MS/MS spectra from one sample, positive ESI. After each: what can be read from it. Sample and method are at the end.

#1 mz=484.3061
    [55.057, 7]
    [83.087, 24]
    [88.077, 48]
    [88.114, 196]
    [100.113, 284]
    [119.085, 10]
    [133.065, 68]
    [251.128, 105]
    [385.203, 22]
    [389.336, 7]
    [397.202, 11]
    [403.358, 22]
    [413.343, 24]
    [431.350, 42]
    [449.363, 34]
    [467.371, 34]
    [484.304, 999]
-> Best ion formula, uncertain: C22H47NO8P+. This spectrum alone may not be enough to confirm it. Estimated probability 0.54. It comes off at 0.9 min.
Fragment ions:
- 100.113 C6H14N+
- 133.065 C9H9O+
- 251.128 C14H19O4+
- 397.202 C17H34O8P+ (loss of C5H13N)
- 484.304 precursor

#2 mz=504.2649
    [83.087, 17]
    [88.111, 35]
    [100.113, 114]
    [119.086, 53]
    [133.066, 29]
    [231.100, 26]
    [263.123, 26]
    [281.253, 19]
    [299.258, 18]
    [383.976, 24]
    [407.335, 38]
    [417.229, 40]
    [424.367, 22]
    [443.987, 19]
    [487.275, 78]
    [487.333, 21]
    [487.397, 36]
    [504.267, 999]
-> Small ions: 119.086 C9H11+, 100.113 C6H14N+, 88.111 C5H14N+. It comes off at 1.0 min.

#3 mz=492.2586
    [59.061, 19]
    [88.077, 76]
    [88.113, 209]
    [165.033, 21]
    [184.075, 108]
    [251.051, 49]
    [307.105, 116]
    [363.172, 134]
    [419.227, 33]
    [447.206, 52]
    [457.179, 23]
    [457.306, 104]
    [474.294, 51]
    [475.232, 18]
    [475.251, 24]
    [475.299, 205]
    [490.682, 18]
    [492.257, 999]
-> Small ions: 88.077 C4H10NO+, 59.061 C2H7N2+. It comes off at 0.9 min.

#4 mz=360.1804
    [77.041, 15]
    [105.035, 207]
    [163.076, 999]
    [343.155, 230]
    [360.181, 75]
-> Tentatively Di(propylene glycol) dibenzoate, CC(COCC(C)OC(=O)c1ccccc1)OC(=O)c1ccccc1 or a related isomer (C20H22O5, [M+NH4]+). Estimated probability 0.58. It comes off at 1.0 min.
Fragment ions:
- 105.035 C7H5O+
- 163.076 C10H11O2+ (loss of C10H15NO3)
- 343.155 C20H23O5+ (loss of NH3)
- 360.181 precursor
Candidates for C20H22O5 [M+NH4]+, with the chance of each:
- Di(propylene glycol) dibenzoate, CC(COCC(C)OC(=O)c1ccccc1)OC(=O)c1ccccc1 (0.40)
- 3-(3-benzoyloxypropoxy)propyl benzoate, O=C(OCCCOCCCOC(=O)c1ccccc1)c1ccccc1 (0.08)
- 2-(2-benzoyloxypropoxy)propyl benzoate, CC(COC(=O)c1ccccc1)OCC(C)OC(=O)c1ccccc1 (0.04)
- 2-(1-benzoyloxypropan-2-yloxy)propyl benzoate, CC(COC(=O)c1ccccc1)OC(C)COC(=O)c1ccccc1 (0.03)
- none of these (0.45)

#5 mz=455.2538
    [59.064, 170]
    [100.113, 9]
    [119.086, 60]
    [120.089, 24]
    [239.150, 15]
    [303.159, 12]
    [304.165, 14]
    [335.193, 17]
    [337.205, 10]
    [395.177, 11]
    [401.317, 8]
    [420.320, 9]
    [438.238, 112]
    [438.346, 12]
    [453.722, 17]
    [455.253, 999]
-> Best ion formula, uncertain: C26H35N2O5+. Another ion of the same compound would help confirm this. It comes off at 0.9 min.

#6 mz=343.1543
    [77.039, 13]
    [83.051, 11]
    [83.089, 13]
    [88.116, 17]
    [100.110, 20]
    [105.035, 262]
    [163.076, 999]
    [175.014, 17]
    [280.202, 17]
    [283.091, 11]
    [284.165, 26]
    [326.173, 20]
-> [M+H]+ of C20H22O5; best candidate, uncertain: Di(propylene glycol) dibenzoate, CC(COCC(C)OC(=O)c1ccccc1)OC(=O)c1ccccc1. Likely class: Benzene and substituted derivatives. Estimated probability 0.68. It comes off at 0.9 min.
Fragment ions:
- 105.035 C7H5O+
- 163.076 C10H11O2+ (loss of C10H12O3)
Candidates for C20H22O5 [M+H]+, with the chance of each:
- Di(propylene glycol) dibenzoate, CC(COCC(C)OC(=O)c1ccccc1)OC(=O)c1ccccc1 (0.68)
- 2-(2-benzoyloxypropoxy)propyl benzoate, CC(COC(=O)c1ccccc1)OCC(C)OC(=O)c1ccccc1 (0.09)
- 3-(3-benzoyloxypropoxy)propyl benzoate, O=C(OCCCOCCCOC(=O)c1ccccc1)c1ccccc1 (0.08)
- 2-(1-benzoyloxypropan-2-yloxy)propyl benzoate, CC(COC(=O)c1ccccc1)OC(C)COC(=O)c1ccccc1 (0.08)
- none of these (0.07)

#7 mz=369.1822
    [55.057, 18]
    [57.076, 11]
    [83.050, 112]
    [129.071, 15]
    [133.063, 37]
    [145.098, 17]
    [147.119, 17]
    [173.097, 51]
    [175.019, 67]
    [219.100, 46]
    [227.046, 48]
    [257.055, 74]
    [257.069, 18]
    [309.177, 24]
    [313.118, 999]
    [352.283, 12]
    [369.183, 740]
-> Best ion formula, uncertain: C21H25N2O4+. Estimated probability 0.73. It comes off at 0.8 min.
Fragment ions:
- 83.050 C5H7O+
- 173.097 C12H13O+ (loss of C9H12N2O3)
- 227.046 C12H7N2O3+ (loss of C9H18O)
- 257.055 C13H9N2O4+ (loss of C8H16)
- 313.118 C17H17N2O4+ (loss of C4H8)
- 369.183 precursor

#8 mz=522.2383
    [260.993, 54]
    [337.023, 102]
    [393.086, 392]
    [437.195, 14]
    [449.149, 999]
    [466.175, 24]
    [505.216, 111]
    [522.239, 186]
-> Tentative formulas, best first: C23H42NO8P2+, score 0.21. It comes off at 0.9 min.

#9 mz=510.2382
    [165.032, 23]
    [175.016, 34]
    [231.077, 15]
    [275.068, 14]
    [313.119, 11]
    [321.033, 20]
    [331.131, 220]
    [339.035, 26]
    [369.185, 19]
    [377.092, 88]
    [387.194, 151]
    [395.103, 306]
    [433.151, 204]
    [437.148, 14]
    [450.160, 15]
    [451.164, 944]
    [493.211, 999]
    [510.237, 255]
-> Likely formula C22H38O8P2 ([M+NH4]+, ion C22H42NO8P2+). A better scan would help confirm this. Estimated probability 0.80. It comes off at 0.8 min.
Fragment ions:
- 395.103 C15H25O8P2+ (loss of C7H17N)
- 451.164 C19H33O8P2+ (loss of C3H9N)
- 493.211 C22H39O8P2+ (loss of NH3)
- 510.237 precursor

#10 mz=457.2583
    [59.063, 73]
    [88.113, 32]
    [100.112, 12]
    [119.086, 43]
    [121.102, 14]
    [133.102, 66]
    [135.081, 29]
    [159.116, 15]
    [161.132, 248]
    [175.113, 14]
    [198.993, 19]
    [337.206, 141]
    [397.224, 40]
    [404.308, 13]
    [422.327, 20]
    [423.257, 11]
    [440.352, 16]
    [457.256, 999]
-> Small ions: 161.132 C12H17+, 135.081 C9H11O+, 133.102 C10H13+, 121.102 C9H13+, 119.086 C9H11+, 88.113 C5H14N+. It comes off at 1.0 min.

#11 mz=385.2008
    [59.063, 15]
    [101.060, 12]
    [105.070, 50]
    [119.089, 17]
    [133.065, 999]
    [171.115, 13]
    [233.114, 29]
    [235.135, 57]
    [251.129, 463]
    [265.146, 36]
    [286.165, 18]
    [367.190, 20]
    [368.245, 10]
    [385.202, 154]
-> Likely formula C23H28O5 ([M+H]+, ion C23H29O5+). Estimated probability 0.86. It comes off at 1.0 min.
Fragment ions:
- 105.070 C8H9+
- 133.065 C9H9O+
- 251.129 C14H19O4+ (loss of C9H10O)
- 385.202 precursor

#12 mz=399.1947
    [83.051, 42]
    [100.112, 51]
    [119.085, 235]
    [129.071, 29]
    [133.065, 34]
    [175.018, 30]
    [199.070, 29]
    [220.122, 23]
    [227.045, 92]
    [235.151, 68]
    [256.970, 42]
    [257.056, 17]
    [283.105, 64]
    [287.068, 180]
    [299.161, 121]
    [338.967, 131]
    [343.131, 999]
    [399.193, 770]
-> Small ions: 119.085 C9H11+, 100.112 C6H14N+. It comes off at 0.9 min.

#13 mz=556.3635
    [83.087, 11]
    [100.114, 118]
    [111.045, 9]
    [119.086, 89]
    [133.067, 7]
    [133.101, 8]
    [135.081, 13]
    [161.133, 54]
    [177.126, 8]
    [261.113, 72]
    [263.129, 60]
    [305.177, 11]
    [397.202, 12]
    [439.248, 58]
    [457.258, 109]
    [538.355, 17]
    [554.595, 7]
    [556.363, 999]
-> Mass differences fit H2O to 538.355. Small ions: 161.133 C12H17+, 135.081 C9H11O+, 133.101 C10H13+, 119.086 C9H11+, 83.087 C6H11+. It comes off at 0.9 min.

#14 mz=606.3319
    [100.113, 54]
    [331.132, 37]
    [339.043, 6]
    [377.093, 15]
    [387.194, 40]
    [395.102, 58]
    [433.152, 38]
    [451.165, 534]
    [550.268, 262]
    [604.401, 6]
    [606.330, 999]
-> Mass differences fit C4H8 to 550.268. Tentative formulas, best first: C29H52NO10S+, score 0.17. It comes off at 0.9 min.

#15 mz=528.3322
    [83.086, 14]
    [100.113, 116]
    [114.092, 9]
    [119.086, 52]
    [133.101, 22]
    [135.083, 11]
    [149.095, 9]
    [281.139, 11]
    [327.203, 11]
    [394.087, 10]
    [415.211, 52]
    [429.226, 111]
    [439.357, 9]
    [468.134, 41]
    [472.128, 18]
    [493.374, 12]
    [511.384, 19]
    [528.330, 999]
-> Small ions: 133.101 C10H13+, 119.086 C9H11+, 114.092 C6H12NO+, 83.086 C6H11+. It comes off at 0.9 min.

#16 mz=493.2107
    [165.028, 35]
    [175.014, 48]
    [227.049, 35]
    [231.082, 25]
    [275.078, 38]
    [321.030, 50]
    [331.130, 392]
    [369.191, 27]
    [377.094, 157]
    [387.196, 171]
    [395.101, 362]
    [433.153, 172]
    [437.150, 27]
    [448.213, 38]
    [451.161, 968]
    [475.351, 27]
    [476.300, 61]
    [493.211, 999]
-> Best ion formula, uncertain: C22H39O8P2+. Another ion of the same compound would help confirm this. It comes off at 0.8 min.

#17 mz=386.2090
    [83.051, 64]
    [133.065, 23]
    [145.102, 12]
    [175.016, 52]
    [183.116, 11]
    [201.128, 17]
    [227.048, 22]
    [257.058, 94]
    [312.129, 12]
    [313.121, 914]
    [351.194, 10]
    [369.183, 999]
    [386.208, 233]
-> Best ion formula, uncertain: C19H33NO5P+. Estimated probability 0.57. It comes off at 0.8 min.
Fragment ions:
- 175.016 C6H8O4P+
- 257.058 C11H14O5P+ (loss of C8H19N)
- 313.121 C15H22O5P+ (loss of C4H11N)
- 369.183 C19H30O5P+ (loss of NH3)
- 386.208 precursor

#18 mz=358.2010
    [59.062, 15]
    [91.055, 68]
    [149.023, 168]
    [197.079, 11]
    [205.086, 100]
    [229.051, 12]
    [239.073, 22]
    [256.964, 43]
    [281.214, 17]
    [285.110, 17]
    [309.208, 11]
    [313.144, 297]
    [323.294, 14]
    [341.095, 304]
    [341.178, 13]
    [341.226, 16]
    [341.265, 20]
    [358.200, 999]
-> Mass differences fit C2H7N to 313.144. Small ions: 91.055 C7H7+. It comes off at 1.0 min.

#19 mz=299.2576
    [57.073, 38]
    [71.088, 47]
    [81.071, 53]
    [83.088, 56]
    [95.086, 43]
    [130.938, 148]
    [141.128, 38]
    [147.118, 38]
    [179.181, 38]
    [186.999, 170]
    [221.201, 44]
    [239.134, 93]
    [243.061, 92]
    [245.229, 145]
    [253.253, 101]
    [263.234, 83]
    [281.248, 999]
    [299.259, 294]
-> Likely formula C18H34O3 ([M+H]+, ion C18H35O3+). A better scan would help confirm this. Estimated probability 0.77. It comes off at 1.0 min.
Fragment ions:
- 81.071 C6H9+
- 95.086 C7H11+
- 253.253 C17H33O+ (loss of CH2O2)
- 281.248 C18H33O2+ (loss of H2O)
- 299.259 precursor
Candidates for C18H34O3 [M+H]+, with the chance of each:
- 10-Oxooctadecanoic acid, CCCCCCCCC(=O)CCCCCCCCC(=O)O (0.12)
- 12-Oxooctadecanoic acid, CCCCCCC(=O)CCCCCCCCCCC(=O)O (0.06)
- 4-Oxooctadecanoic acid, CCCCCCCCCCCCCCC(=O)CCC(=O)O (0.03)
- none of these (0.79)

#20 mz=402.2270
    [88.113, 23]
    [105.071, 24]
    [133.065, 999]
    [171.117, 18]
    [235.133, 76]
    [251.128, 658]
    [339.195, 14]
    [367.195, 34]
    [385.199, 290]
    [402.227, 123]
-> Best ion formula, uncertain: C23H32NO5+. Estimated probability 0.67. It comes off at 1.0 min.
Fragment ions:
- 133.065 C9H9O+
- 235.133 C14H19O3+ (loss of C9H13NO2)
- 251.128 C14H19O4+ (loss of C9H13NO)
- 385.199 C23H29O5+ (loss of NH3)
- 402.227 precursor

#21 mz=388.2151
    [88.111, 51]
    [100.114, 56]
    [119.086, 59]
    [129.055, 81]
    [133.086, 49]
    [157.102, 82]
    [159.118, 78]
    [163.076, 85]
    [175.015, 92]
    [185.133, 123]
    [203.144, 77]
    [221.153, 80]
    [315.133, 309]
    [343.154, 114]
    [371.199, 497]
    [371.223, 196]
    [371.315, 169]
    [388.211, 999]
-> Small ions: 159.118 C12H15+, 157.102 C12H13+, 129.055 C6H9O3+, 119.086 C9H11+, 88.111 C5H14N+. It comes off at 0.9 min.

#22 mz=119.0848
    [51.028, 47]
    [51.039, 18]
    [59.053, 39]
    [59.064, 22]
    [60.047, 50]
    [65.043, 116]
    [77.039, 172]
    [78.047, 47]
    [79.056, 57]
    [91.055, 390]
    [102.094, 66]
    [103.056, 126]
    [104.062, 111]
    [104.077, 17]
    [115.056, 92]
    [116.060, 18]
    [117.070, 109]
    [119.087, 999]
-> Mass differences fit C3H6 to 77.039. Small ions: 117.070 C9H9+, 91.055 C7H7+, 77.039 C6H5+. It comes off at 0.8 min.

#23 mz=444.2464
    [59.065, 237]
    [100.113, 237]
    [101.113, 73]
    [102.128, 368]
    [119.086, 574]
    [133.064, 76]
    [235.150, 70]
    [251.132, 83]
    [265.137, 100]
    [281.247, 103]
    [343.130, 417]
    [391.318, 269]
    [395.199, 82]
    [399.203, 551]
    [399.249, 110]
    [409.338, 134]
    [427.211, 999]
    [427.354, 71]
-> Small ions: 119.086 C9H11+, 102.128 C6H16N+, 100.113 C6H14N+. It comes off at 1.0 min.

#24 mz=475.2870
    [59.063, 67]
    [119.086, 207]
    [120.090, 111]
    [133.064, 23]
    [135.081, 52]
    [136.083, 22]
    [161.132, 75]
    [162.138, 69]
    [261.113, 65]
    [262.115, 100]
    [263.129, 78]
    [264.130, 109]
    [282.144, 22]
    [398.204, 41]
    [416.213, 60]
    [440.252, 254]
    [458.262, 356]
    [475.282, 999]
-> Mass differences fit NH3 to 458.262, H2O + NH3 to 440.252, C3H9N to 416.213. Small ions: 119.086 C9H11+. It comes off at 0.9 min.

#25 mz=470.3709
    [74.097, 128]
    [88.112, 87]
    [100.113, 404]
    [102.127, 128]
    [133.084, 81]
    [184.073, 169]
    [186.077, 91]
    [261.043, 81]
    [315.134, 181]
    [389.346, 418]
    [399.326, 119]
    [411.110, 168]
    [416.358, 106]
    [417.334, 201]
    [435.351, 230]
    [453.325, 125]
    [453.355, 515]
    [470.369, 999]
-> Small ions: 102.127 C6H16N+, 100.113 C6H14N+, 88.112 C5H14N+, 74.097 C4H12N+. It comes off at 1.0 min.

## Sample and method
Species: Homo sapiens
Study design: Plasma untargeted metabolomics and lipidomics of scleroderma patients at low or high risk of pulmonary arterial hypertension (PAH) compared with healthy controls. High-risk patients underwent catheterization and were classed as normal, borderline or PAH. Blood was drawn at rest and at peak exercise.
Material: plasma
Treatment: peak exercise
Method: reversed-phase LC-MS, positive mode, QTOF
Clinical group: scleroderma, high risk, borderline pulmonary pressures
Dataset: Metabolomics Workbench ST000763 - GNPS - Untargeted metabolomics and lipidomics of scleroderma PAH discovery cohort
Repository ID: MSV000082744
